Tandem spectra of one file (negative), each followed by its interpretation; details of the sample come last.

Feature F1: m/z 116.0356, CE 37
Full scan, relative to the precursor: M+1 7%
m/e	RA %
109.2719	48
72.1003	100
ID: Ion formula probably C4H6NO3-. This scan alone may not settle the call. Much of the strong signal is not assigned to this ion. Retention time: 32.3 min.

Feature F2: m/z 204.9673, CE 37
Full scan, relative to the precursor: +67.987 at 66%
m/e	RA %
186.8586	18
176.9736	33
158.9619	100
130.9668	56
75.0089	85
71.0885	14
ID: Reads as inorganic or metal-containing ion. Confidence 0.80. Retention time: 32.3 min.

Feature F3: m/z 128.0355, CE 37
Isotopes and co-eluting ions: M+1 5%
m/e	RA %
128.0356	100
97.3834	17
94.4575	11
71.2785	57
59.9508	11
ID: Ion formula C5H6NO3-; adduct and structure open. This scan alone may not settle the call. Retention time: 32.3 min.

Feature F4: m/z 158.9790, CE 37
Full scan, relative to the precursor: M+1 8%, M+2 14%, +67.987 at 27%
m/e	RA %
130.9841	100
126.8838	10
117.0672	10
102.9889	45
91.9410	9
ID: Reads as inorganic or metal-containing ion. Confidence 0.65. Retention time: 32.3 min.

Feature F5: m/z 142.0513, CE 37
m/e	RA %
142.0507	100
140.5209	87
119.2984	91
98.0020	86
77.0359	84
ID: Ion formula C6H8NO3-; adduct and structure open. Another ion of the same compound would help confirm this. Much of the strong signal is not assigned to this ion. Retention time: 32.3 min.

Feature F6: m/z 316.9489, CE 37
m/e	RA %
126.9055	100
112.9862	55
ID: Reads as inorganic or metal-containing ion. Confidence 0.65. The spectrum may be mixed. Retention time: 32.3 min.

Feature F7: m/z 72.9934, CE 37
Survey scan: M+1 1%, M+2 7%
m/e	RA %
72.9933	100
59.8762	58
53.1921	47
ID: Ion formula C2HO3-; adduct and structure open. May be an in-source fragment. Retention time: 32.4 min.

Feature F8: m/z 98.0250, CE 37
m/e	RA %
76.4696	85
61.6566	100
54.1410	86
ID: Ion formula C4H4NO2-; adduct and structure open. This scan alone may not settle the call. Much of the strong signal is not assigned to this ion. Retention time: 32.4 min.

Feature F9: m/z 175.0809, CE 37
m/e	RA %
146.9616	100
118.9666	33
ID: Ion formula C7H12NO4-; adduct and structure open. What was isolated is the M+1 isotope of that ion. The spectrum may be mixed. Retention time: 32.4 min.

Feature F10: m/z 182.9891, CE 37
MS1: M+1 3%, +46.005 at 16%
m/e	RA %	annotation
112.9860	100	C2F3O2- (loss of CHF3)
72.9575	5
68.9960	61	CF3-
ID: Ion formula C3HF6O2-; adduct and structure open. Confidence 0.95. Retention time: 32.4 min.

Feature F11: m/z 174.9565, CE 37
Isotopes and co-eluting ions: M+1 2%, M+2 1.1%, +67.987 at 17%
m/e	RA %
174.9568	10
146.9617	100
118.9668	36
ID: Reads as inorganic or metal-containing ion. Confidence 0.80. Retention time: 32.4 min.

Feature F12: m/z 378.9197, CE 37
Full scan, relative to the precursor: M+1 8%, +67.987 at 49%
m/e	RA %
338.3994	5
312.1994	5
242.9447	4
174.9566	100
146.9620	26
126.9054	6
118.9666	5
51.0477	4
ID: Reads as inorganic or metal-containing ion. Confidence 0.80. Retention time: 32.4 min.

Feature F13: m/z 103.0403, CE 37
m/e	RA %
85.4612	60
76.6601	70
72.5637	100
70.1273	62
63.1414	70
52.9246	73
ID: Ion formula C4H7O3-; adduct and structure open. This scan alone may not settle the call. Much of the strong signal is not assigned to this ion. Retention time: 32.5 min.

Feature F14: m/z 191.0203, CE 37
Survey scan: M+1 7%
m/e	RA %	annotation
191.0208	9	precursor
167.7919	8
129.1635	7
111.0092	100	C5H3O3- (loss of CH4O4)
87.0090	51	C3H3O3-
85.0299	11	C4H5O2-
74.0366	7
ID: Likely Citric acid, O=C(O)CC(O)(CC(=O)O)C(=O)O or a close isomer (C6H8O7, [M-H]-). Confidence 0.81. Retention time: 32.5 min.
Candidates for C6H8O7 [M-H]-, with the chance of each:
  Citric acid, O=C(O)CC(O)(CC(=O)O)C(=O)O (0.46)
  something else (0.54)

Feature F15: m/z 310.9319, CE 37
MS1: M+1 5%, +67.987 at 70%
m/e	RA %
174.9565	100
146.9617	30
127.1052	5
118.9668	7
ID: Reads as inorganic or metal-containing ion. This scan alone may not settle the call. Confidence 0.78. Retention time: 32.5 min.

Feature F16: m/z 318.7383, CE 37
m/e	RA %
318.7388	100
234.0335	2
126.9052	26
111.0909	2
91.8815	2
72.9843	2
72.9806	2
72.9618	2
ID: Reads as inorganic or metal-containing ion. Confidence 0.65. Retention time: 32.5 min.

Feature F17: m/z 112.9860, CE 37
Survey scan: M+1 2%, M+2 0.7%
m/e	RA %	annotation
85.3960	10
84.9907	13	CF3O- (loss of CO)
72.1155	18
68.9959	100	CF3- (loss of CO2)
53.7854	10
51.3829	11
ID: [M-H]- of C2HF3O2; a weak lead is Trifluoroacetic acid, O=C(O)C(F)(F)F or something close to it. Confidence 0.52. Retention time: 32.5 min.
Candidates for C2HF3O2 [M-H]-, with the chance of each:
  Trifluoroacetic acid, O=C(O)C(F)(F)F (0.48)
  something else (0.52)

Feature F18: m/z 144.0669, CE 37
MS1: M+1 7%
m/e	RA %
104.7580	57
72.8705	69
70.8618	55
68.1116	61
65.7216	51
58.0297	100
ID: Ion formula C6H10NO3-; adduct and structure open. This scan alone may not settle the call. Much of the strong signal is not assigned to this ion. Retention time: 32.5 min.

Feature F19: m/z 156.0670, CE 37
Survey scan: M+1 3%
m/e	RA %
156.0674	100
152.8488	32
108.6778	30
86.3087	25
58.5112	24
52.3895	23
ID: Ion formula C7H10NO3-; adduct and structure open. Another ion of the same compound would help confirm this. Much of the strong signal is not assigned to this ion. Retention time: 32.5 min.

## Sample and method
Source: Mus musculus
Acquired on: Thermo Q Exactive Plus Orbitrap
Preparation in this study: Hepatocytes extracted on dry ice with 80:20 methanol:water, dried, reconstituted in acetonitrile:methanol:water; mixed mode HILICpak VT50 2D column, Q Exactive Plus, negative ESI, full MS 65-975 m/z.
Material: primary hepatocytes
Time: 60 min after glutamine
Treatment: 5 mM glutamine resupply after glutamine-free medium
Genotype: wild type
Sample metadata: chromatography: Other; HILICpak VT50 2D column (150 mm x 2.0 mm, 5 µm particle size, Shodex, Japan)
Dataset: GLS2KO vs WT mouse hepatocytes
Repository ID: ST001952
